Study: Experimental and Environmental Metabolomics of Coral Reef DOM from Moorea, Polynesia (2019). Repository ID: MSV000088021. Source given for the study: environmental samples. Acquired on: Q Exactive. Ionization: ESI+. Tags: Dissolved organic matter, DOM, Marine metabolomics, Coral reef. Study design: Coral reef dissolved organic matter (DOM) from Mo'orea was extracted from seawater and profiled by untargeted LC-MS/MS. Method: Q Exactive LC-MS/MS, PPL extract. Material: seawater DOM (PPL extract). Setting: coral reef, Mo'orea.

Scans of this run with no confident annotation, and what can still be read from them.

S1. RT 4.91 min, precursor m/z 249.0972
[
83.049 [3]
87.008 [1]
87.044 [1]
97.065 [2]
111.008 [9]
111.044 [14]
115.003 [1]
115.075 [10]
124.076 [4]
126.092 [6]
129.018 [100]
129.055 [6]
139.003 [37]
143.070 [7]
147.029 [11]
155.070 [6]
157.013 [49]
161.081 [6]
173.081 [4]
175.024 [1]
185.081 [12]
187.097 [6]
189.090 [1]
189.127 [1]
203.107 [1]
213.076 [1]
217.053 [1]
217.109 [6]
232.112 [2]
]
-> Tentatively 2-(2-butoxy-2-oxoethyl)-2-hydroxybutanedioic acid, CCCCOC(=O)CC(O)(CC(=O)O)C(=O)O or a related isomer (C10H16O7, [M+H]+).
Ranked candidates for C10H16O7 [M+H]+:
0.28 2-(2-butoxy-2-oxoethyl)-2-hydroxybutanedioic acid, CCCCOC(=O)CC(O)(CC(=O)O)C(=O)O
0.72 not listed
Peaks:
187.097 C9H15O4+
185.081 C9H13O4+
173.081 C8H13O4+
161.081 C7H13O4+
155.070 C8H11O3+
147.029 C5H7O5+
143.070 C7H11O3+
129.055 C6H9O3+
129.018 C5H5O4+
115.075 C6H11O2+
111.044 C6H7O2+
111.008 C5H3O3+

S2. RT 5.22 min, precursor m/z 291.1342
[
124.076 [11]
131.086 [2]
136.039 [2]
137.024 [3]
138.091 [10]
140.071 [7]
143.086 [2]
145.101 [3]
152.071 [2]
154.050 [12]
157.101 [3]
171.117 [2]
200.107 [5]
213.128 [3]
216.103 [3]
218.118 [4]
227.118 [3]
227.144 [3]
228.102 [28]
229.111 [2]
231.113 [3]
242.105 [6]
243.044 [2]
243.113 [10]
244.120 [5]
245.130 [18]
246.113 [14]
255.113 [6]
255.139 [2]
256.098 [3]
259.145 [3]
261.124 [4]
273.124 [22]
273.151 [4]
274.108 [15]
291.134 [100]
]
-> Likely formula C15H18N2O4 ([M+H]+, ion C15H19N2O4+).
Peaks:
291.134 C15H19N2O4+ precursor
274.108 C15H16NO4+
273.124 C15H17N2O3+
261.124 C14H17N2O3+
256.098 C15H14NO3+
255.113 C15H15N2O2+
246.113 C14H16NO3+
245.130 C14H17N2O2+
244.120 C14H16N2O2+•
243.113 C14H15N2O2+
242.105 C14H14N2O2+•
231.113 C13H15N2O2+
228.102 C14H14NO2+
227.118 C14H15N2O+
218.118 C13H16NO2+
200.107 C13H14NO+
171.117 C13H15+
157.101 C12H13+
154.050 C7H8NO3+
152.071 C8H10NO2+
145.101 C11H13+
143.086 C11H11+
140.071 C7H10NO2+
138.091 C8H12NO+
137.024 C7H5O3+
136.039 C7H6NO2+
131.086 C10H11+
124.076 C7H10NO+

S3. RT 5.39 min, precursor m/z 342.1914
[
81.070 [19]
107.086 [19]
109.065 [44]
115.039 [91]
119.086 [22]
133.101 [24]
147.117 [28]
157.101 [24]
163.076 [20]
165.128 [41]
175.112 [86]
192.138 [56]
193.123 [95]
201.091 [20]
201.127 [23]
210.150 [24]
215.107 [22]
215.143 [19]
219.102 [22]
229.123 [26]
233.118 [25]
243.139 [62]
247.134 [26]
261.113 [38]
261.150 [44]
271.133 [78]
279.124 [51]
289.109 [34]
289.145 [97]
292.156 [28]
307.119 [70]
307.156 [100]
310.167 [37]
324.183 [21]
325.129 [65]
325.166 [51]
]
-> The ion is C17H28NO6+.
Peaks:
289.145 C17H21O4+
271.133 C17H19O3+
261.150 C16H21O3+
261.113 C15H17O4+
247.134 C15H19O3+
243.139 C16H19O2+
233.118 C14H17O3+
229.123 C15H17O2+
215.143 C15H19O+
215.107 C14H15O2+
210.150 C12H20NO2+
201.127 C14H17O+
193.123 C12H17O2+
192.138 C12H18NO+
175.112 C12H15O+
165.128 C11H17O+
163.076 C10H11O2+
157.101 C12H13+
147.117 C11H15+
133.101 C10H13+
119.086 C9H11+
115.039 C5H7O3+
109.065 C7H9O+
107.086 C8H11+
81.070 C6H9+

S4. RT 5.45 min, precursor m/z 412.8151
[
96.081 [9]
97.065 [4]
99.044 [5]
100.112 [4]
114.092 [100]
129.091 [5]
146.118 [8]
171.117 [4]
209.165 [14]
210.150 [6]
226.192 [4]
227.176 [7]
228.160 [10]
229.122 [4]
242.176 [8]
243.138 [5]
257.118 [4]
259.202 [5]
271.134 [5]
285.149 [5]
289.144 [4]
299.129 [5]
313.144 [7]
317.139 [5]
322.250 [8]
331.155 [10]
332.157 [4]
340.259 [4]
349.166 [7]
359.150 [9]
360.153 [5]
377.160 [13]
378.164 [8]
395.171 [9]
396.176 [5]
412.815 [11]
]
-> Small ions: 146.118 C7H16NO2+, 114.092 C6H12NO+, 96.081 C6H10N+.

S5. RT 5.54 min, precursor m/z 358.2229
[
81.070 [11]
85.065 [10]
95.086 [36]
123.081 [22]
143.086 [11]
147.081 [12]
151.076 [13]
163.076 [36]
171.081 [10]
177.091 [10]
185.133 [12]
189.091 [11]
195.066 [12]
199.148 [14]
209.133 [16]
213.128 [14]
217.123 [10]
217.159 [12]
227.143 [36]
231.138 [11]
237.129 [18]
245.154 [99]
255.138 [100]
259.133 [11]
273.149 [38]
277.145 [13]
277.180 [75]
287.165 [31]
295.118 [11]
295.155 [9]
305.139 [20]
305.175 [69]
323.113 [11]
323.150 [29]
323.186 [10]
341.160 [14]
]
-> Ion formula probably C18H32NO6+.
Peaks:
323.186 C18H27O5+
305.175 C18H25O4+
295.155 C16H23O5+
287.165 C18H23O3+
277.180 C17H25O3+
277.145 C16H21O4+
273.149 C17H21O3+
259.133 C16H19O3+
255.138 C17H19O2+
245.154 C16H21O2+
231.138 C15H19O2+
227.143 C16H19O+
217.159 C15H21O+
213.128 C15H17O+
209.133 C16H17+
199.148 C15H19+
195.066 C10H11O4+
189.091 C12H13O2+
185.133 C14H17+
177.091 C11H13O2+
171.081 C12H11O+
163.076 C10H11O2+
151.076 C9H11O2+
147.081 C10H11O+
143.086 C11H11+
123.081 C8H11O+
95.086 C7H11+
85.065 C5H9O+
81.070 C6H9+

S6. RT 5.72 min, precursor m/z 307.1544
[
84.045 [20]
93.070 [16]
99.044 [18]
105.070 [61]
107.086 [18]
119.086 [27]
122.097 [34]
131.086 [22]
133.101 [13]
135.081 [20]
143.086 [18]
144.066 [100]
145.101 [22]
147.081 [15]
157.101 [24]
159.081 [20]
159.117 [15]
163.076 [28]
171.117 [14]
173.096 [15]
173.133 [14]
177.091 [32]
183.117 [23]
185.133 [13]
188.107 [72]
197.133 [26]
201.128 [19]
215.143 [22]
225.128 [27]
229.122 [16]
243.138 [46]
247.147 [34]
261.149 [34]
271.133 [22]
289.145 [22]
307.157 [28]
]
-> Likely formula C17H22O5 ([M+H]+, ion C17H23O5+).
Peaks:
307.157 C17H23O5+ precursor
289.145 C17H21O4+
271.133 C17H19O3+
261.149 C16H21O3+
243.138 C16H19O2+
229.122 C15H17O2+
225.128 C16H17O+
215.143 C15H19O+
201.128 C14H17O+
197.133 C15H17+
185.133 C14H17+
183.117 C14H15+
177.091 C11H13O2+
173.133 C13H17+
173.096 C12H13O+
171.117 C13H15+
163.076 C10H11O2+
159.117 C12H15+
159.081 C11H11O+
157.101 C12H13+
147.081 C10H11O+
145.101 C11H13+
143.086 C11H11+
135.081 C9H11O+
133.101 C10H13+
131.086 C10H11+
119.086 C9H11+
107.086 C8H11+
105.070 C8H9+
99.044 C5H7O2+
93.070 C7H9+

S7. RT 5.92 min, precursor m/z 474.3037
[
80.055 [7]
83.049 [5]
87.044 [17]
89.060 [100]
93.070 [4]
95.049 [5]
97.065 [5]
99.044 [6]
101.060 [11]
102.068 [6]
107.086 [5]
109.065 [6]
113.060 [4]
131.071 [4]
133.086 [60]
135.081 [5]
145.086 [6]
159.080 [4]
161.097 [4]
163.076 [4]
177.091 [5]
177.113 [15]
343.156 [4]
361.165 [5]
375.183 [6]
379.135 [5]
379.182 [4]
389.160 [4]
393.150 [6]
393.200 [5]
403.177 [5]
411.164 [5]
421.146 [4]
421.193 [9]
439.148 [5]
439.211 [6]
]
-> Small ions: 145.086 C7H13O3+, 135.081 C9H11O+, 133.086 C6H13O3+, 109.065 C7H9O+, 107.086 C8H11+, 101.060 C5H9O2+, 99.044 C5H7O2+, 97.065 C6H9O+, 95.049 C6H7O+, 89.060 C4H9O2+, 87.044 C4H7O2+, 83.049 C5H7O+. Often a marker: 133.086 (polyethylene glycol unit), 89.060 (polyethylene glycol unit); isomers are possible.

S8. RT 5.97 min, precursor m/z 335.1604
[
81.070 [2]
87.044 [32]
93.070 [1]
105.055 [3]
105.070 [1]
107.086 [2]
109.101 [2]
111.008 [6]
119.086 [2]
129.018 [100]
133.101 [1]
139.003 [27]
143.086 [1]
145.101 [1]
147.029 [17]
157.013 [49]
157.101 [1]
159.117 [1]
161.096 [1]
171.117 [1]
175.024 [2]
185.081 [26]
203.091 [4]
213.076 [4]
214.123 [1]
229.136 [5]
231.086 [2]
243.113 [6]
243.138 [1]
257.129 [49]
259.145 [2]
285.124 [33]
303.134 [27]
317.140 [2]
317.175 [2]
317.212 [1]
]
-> Likely formula C17H22N2O5 ([M+H]+, ion C17H23N2O5+).
Peaks:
303.134 C16H19N2O4+
285.124 C16H17N2O3+
257.129 C15H17N2O2+
243.113 C14H15N2O2+
185.081 C9H13O4+
157.013 C6H5O5+
147.029 C5H7O5+
129.018 C5H5O4+
111.008 C5H3O3+
87.044 C4H7O2+

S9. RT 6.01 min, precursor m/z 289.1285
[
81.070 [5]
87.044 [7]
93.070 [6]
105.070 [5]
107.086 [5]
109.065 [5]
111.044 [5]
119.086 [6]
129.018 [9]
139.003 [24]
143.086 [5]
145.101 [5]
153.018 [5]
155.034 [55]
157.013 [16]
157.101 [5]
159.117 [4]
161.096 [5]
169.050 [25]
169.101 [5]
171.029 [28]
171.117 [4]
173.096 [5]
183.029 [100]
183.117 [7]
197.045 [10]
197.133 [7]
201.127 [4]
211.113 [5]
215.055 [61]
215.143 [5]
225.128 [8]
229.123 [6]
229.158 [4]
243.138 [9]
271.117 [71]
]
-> Ion formula probably C13H21O7+.
Peaks:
271.117 C13H19O6+
215.055 C9H11O6+
173.096 C12H13O+
171.029 C7H7O5+
169.050 C8H9O4+
161.096 C11H13O+
159.117 C12H15+
157.101 C12H13+
157.013 C6H5O5+
155.034 C7H7O4+
153.018 C7H5O4+
145.101 C11H13+
143.086 C11H11+
129.018 C5H5O4+
119.086 C9H11+
111.044 C6H7O2+
109.065 C7H9O+
107.086 C8H11+
105.070 C8H9+
93.070 C7H9+
87.044 C4H7O2+
81.070 C6H9+

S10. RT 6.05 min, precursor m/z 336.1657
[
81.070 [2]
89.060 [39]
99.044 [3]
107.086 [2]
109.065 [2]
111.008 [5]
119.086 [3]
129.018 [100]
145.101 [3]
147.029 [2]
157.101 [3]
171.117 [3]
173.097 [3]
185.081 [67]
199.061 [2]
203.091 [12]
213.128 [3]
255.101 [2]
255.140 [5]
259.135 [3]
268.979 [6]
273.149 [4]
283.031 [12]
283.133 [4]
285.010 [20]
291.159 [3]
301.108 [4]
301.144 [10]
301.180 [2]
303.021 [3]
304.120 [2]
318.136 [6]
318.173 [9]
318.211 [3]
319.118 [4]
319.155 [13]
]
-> Small ions: 129.018 C5H5O4+, 89.060 C4H9O2+. Often a marker: 89.060 (polyethylene glycol unit); isomers are possible.

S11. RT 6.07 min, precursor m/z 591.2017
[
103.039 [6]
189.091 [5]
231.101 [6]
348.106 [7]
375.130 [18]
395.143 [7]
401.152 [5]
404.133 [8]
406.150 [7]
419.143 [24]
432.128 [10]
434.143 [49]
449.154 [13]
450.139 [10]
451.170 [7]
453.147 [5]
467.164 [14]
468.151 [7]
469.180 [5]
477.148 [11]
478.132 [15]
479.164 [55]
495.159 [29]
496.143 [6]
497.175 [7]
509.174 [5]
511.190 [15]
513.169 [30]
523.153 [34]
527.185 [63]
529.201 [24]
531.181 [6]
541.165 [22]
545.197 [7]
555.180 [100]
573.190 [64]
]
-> Neutral losses: H2O to 573.190, 2 H2O to 555.180, CH2O2 + H2O to 527.185. Formula candidates: C22H36N2NaO15+ (100% of fragment height); C28H35N2O10S+ (95% of fragment height). Top candidate: [M+Na]+ of C22H36N2O15. Assuming C22H36N2NaO15+: fragment formulas: 573.190 C22H34N2NaO14+, 545.197 C21H34N2NaO13+, 531.181 C20H32N2NaO13+, 529.201 C21H34N2NaO12+, 527.185 C21H32N2NaO12+, 513.169 C20H30N2NaO12+, 511.190 C21H32N2NaO11+, 497.175 C20H30N2NaO11+, 469.180 C19H30N2NaO10+, 468.151 C21H26NO11+, 467.164 C19H28N2NaO10+, 453.147 C18H26N2NaO10+, 451.170 C19H28N2NaO9+, 406.150 C20H24NO8+, 404.133 C20H22NO8+, 401.152 C15H26N2NaO9+, 395.143 C16H24N2NaO8+, 375.130 C16H23O10+, 348.106 C15H19NNaO7+, 231.101 C14H15O3+, 189.091 C12H13O2+, 103.039 C4H7O3+.

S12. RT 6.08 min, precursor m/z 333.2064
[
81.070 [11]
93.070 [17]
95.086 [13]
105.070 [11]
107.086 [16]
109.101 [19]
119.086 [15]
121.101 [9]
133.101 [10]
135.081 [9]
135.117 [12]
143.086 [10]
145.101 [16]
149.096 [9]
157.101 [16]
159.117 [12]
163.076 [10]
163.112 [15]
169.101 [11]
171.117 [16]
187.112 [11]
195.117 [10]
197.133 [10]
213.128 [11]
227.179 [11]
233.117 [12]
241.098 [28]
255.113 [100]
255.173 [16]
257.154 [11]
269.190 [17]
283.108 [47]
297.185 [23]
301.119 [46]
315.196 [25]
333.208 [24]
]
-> The ion is C20H29O4+.
Peaks:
333.208 C20H29O4+ precursor
315.196 C20H27O3+
297.185 C20H25O2+
269.190 C19H25O+
257.154 C17H21O2+
233.117 C14H17O3+
227.179 C17H23+
213.128 C15H17O+
197.133 C15H17+
187.112 C13H15O+
171.117 C13H15+
169.101 C13H13+
163.112 C11H15O+
163.076 C10H11O2+
159.117 C12H15+
157.101 C12H13+
149.096 C10H13O+
145.101 C11H13+
143.086 C11H11+
135.117 C10H15+
135.081 C9H11O+
133.101 C10H13+
121.101 C9H13+
119.086 C9H11+
109.101 C8H13+
107.086 C8H11+
105.070 C8H9+
95.086 C7H11+
93.070 C7H9+
81.070 C6H9+

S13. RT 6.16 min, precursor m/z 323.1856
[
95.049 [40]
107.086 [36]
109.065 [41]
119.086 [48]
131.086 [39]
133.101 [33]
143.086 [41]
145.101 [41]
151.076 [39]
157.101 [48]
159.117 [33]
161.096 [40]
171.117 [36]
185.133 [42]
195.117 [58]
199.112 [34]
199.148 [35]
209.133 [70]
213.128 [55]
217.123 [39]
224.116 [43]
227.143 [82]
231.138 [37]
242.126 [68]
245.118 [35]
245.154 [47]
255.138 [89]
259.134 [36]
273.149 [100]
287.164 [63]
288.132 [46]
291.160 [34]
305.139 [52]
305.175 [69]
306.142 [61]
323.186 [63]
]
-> Likely formula C18H26O5 ([M+H]+, ion C18H27O5+).
Peaks:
323.186 C18H27O5+ precursor
305.175 C18H25O4+
291.160 C17H23O4+
287.164 C18H23O3+
273.149 C17H21O3+
259.134 C16H19O3+
255.138 C17H19O2+
245.154 C16H21O2+
245.118 C15H17O3+
231.138 C15H19O2+
227.143 C16H19O+
217.123 C14H17O2+
213.128 C15H17O+
209.133 C16H17+
199.148 C15H19+
195.117 C15H15+
185.133 C14H17+
171.117 C13H15+
161.096 C11H13O+
159.117 C12H15+
157.101 C12H13+
151.076 C9H11O2+
145.101 C11H13+
143.086 C11H11+
133.101 C10H13+
131.086 C10H11+
119.086 C9H11+
109.065 C7H9O+
107.086 C8H11+
95.049 C6H7O+

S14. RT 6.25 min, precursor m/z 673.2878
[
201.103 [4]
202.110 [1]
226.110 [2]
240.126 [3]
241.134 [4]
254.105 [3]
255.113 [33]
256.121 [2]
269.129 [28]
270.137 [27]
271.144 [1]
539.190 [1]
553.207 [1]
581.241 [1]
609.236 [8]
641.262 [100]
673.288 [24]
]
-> Neutral losses: CH4O to 641.262. Formula candidates: C36H41N4O9+ (100% of fragment height).

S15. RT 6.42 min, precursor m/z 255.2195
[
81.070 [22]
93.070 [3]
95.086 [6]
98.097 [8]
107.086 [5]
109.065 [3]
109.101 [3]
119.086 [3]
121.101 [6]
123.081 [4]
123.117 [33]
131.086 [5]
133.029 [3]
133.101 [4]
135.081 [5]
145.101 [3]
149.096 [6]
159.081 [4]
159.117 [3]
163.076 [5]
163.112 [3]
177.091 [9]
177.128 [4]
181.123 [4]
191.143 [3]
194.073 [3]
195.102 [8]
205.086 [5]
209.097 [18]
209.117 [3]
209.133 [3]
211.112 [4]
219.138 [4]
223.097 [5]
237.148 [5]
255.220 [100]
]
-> Small ions: 98.097 C6H12N+.

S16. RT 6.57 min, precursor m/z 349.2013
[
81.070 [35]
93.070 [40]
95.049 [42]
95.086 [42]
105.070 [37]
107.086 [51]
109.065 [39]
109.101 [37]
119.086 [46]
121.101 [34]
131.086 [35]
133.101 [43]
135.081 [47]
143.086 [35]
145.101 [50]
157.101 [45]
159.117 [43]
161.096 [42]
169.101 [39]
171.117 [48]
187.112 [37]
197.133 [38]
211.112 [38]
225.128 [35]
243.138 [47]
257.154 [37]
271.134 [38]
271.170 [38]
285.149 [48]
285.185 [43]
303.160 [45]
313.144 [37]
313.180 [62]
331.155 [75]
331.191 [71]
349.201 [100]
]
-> Likely formula C20H28O5 ([M+H]+, ion C20H29O5+).
Peaks:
349.201 C20H29O5+ precursor
331.191 C20H27O4+
313.180 C20H25O3+
303.160 C18H23O4+
285.185 C19H25O2+
285.149 C18H21O3+
271.170 C18H23O2+
271.134 C17H19O3+
257.154 C17H21O2+
243.138 C16H19O2+
197.133 C15H17+
187.112 C13H15O+
171.117 C13H15+
169.101 C13H13+
161.096 C11H13O+
159.117 C12H15+
157.101 C12H13+
145.101 C11H13+
143.086 C11H11+
135.081 C9H11O+
133.101 C10H13+
131.086 C10H11+
121.101 C9H13+
119.086 C9H11+
109.101 C8H13+
109.065 C7H9O+
107.086 C8H11+
105.070 C8H9+
95.086 C7H11+
95.049 C6H7O+
93.070 C7H9+
81.070 C6H9+
